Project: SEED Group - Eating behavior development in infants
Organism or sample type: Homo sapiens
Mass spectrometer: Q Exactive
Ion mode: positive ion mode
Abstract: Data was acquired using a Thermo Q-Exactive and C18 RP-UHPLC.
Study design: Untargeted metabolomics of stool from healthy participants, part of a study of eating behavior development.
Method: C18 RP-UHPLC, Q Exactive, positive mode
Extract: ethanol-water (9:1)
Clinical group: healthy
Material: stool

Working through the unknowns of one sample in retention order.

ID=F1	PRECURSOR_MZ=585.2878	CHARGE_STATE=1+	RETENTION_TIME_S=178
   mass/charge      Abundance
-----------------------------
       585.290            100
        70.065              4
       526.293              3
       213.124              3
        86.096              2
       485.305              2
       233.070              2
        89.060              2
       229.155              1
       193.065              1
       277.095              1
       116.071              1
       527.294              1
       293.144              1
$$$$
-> Low-mass fragments fit 116.071 C5H10NO2+, 89.060 C4H9O2+, 86.096 C5H12N+, 70.065 C4H8N+. Possible markers: 89.060 (polyethylene glycol unit), 86.096 (leucine or isoleucine immonium), 70.065 (proline immonium).

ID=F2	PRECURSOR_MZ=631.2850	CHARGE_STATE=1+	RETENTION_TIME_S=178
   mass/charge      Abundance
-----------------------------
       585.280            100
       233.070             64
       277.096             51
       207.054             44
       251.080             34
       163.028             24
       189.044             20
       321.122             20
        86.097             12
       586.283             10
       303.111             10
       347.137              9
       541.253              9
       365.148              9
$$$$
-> Mass differences fit CH2O2 to 585.280. Low-mass fragments fit 86.097 C5H12N+.

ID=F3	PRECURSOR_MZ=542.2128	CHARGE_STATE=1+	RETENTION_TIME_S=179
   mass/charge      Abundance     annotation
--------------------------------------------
       144.081            100     C10H10N+
       381.129             51 C17H21N2O8+ (C10H11NO lost)
       315.097             34  C16H15N2O5+
       269.092             31  C15H13N2O3+
       210.091             25    C14H12NO+
       172.060             20    C7H10NO4+
       506.192             20 C27H28N3O7+ (2 H2O lost)
       138.055             15     C7H8NO2+
       156.081             14     C11H10N+
        85.040             13     C3H5N2O+
       151.050             13    C7H7N2O2+
        82.029             12      C4H4NO+
       136.076             11     C8H10NO+
       363.128             11 C13H21N3O9+•
$$$$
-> Ion formula probably C27H32N3O9+. Estimated probability 0.66.

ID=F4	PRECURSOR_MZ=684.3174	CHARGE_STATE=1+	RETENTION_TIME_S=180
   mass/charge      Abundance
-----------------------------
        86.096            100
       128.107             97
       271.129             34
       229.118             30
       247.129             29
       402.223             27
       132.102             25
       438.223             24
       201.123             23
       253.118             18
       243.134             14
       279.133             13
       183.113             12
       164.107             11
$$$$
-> Ranked ion formulas (unconfirmed): C28H50N3O16+ (100% of fragment height). Top candidate: [M+H]+ of C28H49N3O16. Under C28H50N3O16+: main product ions: 402.223 C18H32N3O7+, 279.133 C14H19N2O4+, 271.129 C12H19N2O5+, 253.118 C12H17N2O4+, 247.129 C10H19N2O5+, 243.134 C11H19N2O4+, 229.118 C10H17N2O4+, 201.123 C9H17N2O3+, 183.113 C9H15N2O2+, 164.107 C10H14NO+, 132.102 C6H14NO2+, 128.107 C7H14NO+, 86.096 C5H12N+.

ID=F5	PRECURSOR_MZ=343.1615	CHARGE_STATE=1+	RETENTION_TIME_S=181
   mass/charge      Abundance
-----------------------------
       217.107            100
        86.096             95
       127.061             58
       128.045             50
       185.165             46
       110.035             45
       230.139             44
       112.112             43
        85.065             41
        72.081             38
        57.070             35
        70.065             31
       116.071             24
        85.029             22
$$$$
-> Low-mass fragments fit 116.071 C5H10NO2+, 112.112 C7H14N+, 110.035 C4H4N3O+, 86.096 C5H12N+, 85.065 C5H9O+, 85.029 C4H5O2+, 72.081 C4H10N+, 70.065 C4H8N+, 57.070 C4H9+. Possible markers: 86.096 (leucine or isoleucine immonium), 70.065 (proline immonium).

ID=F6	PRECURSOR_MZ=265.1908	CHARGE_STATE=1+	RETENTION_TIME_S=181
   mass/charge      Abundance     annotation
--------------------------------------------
       125.096            100 C8H13O+ (C7H12N2O lost)
        97.101             71 C7H13+ (C8H12N2O2 lost)
       265.191             52 C15H25N2O2+ precursor
       182.050             42
       247.100             35
        86.097             29 C5H12N+ (C10H13NO2 lost)
       143.107             28 C8H15O2+ (C7H10N2 lost)
       115.058             25
        83.086             24 C6H11+ (C9H14N2O2 lost)
        55.055             21        C4H7+
       120.081             21 C8H10N+ (C7H15NO2 lost)
       126.099             19
       248.099             19
        84.081             13 C5H10N+ (C10H15NO2 lost)
$$$$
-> Ion formula probably C15H25N2O2+. Estimated probability 0.73.

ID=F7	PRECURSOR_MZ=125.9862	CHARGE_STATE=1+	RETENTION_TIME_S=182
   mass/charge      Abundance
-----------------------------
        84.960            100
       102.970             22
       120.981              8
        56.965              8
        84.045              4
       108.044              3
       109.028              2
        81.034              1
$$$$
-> Reads as calcium adduct ion (CaC3H4NO2+). Estimated probability 0.65.

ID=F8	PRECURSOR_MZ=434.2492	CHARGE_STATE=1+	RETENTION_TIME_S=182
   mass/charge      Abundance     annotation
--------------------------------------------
       126.055            100     C6H8NO2+
       231.170             61  C11H23N2O3+
        72.081             51      C4H10N+
        84.045             41      C4H6NO+
        86.097             41      C5H12N+
       204.087              6    C8H14NO5+
       132.102              5    C6H14NO2+
       185.165              4   C10H21N2O+
        89.060              4
       232.174              3
        70.065              3
       127.058              3
       138.055              3
        85.029              2
$$$$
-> Ion C19H36N3O8+, likely [M+H]+ of C19H35N3O8; structure open. Estimated probability 0.88.

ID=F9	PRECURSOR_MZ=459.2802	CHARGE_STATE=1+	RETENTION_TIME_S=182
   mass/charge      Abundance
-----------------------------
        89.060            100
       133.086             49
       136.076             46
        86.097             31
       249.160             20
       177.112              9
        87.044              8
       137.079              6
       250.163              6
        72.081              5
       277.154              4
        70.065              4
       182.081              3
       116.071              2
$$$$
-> Low-mass fragments fit 136.076 C8H10NO+, 133.086 C6H13O3+, 89.060 C4H9O2+, 87.044 C4H7O2+, 86.097 C5H12N+. Possible markers: 136.076 (tyrosine immonium), 133.086 (polyethylene glycol unit), 89.060 (polyethylene glycol unit). Ranked ion formulas (unconfirmed): C21H39N4O7+ (92% of fragment height).

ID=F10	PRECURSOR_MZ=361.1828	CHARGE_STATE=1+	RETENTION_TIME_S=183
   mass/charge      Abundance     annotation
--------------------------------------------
       361.183            100 C13H25N6O6+ precursor
       238.131             22
        86.096             12      C5H12N+
        70.065              9       C4H8N+
       166.086              5 C9H12NO2+ (C4H13N5O4 lost)
        84.081              5      C5H10N+
        72.081              4      C4H10N+
       128.107              4     C7H14NO+
       116.071              4    C5H10NO2+
       120.081              3      C8H10N+
       237.124              2
       129.102              2    C6H13N2O+
       136.076              2     C8H10NO+
       203.143              2
$$$$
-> Ion formula probably C13H25N6O6+. The call may need more than this one scan. Estimated probability 0.62.

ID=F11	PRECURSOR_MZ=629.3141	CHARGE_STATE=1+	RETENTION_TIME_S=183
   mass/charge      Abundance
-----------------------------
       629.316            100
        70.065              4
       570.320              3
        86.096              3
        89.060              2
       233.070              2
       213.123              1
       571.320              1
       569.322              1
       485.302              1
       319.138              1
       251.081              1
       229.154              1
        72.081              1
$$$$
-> Low-mass fragments fit 89.060 C4H9O2+, 86.096 C5H12N+, 72.081 C4H10N+, 70.065 C4H8N+. Possible markers: 89.060 (polyethylene glycol unit), 86.096 (leucine or isoleucine immonium), 70.065 (proline immonium).

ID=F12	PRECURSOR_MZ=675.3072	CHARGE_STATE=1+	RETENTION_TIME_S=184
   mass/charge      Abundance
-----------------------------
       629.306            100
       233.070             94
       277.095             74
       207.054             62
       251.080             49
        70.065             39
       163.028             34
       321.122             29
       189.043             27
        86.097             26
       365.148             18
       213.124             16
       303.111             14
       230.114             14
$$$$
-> Low-mass fragments fit 86.097 C5H12N+, 70.065 C4H8N+. Possible markers: 86.097 (leucine or isoleucine immonium), 70.065 (proline immonium).

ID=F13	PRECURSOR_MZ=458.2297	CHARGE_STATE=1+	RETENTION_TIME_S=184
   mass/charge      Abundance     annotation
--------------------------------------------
        87.044            100      C4H7O2+
        89.060             28
       136.076             28     C8H10NO+
       249.159             15  C14H21N2O2+
        86.096             15      C5H12N+
       133.086             13
       115.075             12     C6H11O2+
        88.047              7
        73.029              4
       277.154              3
       131.070              3
       177.112              2
        70.065              2
        72.081              2
$$$$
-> Ion C24H32N3O6+, likely [M+H]+ of C24H31N3O6; structure open. Class: Polypeptides. Estimated probability 0.97.
Ranked candidates for C24H31N3O6 [M+H]+: Tyr-Leu-Tyr, CC(C)CC(NC(=O)C(N)Cc1ccc(O)cc1)C(=O)NC(Cc1ccc(O)cc1)C(=O)O 24%; none of these 76%

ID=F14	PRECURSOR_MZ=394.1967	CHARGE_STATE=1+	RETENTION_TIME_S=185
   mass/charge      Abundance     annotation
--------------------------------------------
        86.096            100      C5H12N+
       201.123             98 C9H17N2O3+ (C10H11NO3 lost)
       120.081             84      C8H10N+
       235.108             61 C12H15N2O3+ (C7H13NO3 lost)
       200.139             42 C9H18N3O2+ (C10H10O4 lost)
       166.086             25    C9H12NO2+
       183.113             22   C9H15N2O2+
        70.065             16       C4H8N+
       141.102             14    C7H13N2O+
       175.087             14   C10H11N2O+
       155.118             13    C8H15N2O+
       229.118             12 C10H17N2O4+ (C9H11NO2 lost)
        72.081              8      C4H10N+
       263.102              8 C13H15N2O4+ (C6H13NO2 lost)
$$$$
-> Ion C19H28N3O6+, likely [M+H]+ of C19H27N3O6; structure open. Estimated probability 0.99.
Ranked candidates for C19H27N3O6 [M+H]+: Asp-Phe-Ile, CCC(C)C(NC(=O)C(Cc1ccccc1)NC(=O)C(N)CC(=O)O)C(=O)O 17%; Asp-Ile-Phe, CCC(C)C(NC(=O)C(N)CC(=O)O)C(=O)NC(Cc1ccccc1)C(=O)O 4%; none of these 79%

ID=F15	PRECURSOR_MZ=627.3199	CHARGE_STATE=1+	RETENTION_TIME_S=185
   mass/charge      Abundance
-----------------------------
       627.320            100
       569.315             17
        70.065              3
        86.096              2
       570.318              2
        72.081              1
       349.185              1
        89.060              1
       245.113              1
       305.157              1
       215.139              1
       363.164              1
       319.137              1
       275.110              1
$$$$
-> Low-mass fragments fit 89.060 C4H9O2+, 86.096 C5H12N+, 72.081 C4H10N+, 70.065 C4H8N+. Possible markers: 70.065 (proline immonium).
